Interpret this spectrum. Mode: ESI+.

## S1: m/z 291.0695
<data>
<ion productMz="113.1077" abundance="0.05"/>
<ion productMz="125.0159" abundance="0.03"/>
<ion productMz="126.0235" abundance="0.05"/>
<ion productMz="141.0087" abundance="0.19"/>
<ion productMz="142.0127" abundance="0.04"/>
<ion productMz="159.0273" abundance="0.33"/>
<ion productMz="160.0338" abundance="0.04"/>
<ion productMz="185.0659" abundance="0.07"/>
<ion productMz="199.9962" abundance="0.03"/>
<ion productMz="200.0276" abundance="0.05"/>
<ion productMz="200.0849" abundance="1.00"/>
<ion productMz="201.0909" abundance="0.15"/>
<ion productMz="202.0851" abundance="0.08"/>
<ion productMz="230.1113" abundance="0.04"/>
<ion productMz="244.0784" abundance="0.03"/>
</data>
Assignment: Composition C10H12N4NaO5+; not identified further. This scan alone may not settle the call. Much of the strong signal is not assigned to this ion. Retention time: 0.4 min.

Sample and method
Source given for the study: animalia
Mass spectrometer: maXis
Preparation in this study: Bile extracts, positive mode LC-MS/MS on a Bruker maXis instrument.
Material: bile
Method: positive mode LC-MS/MS, maXis
Study: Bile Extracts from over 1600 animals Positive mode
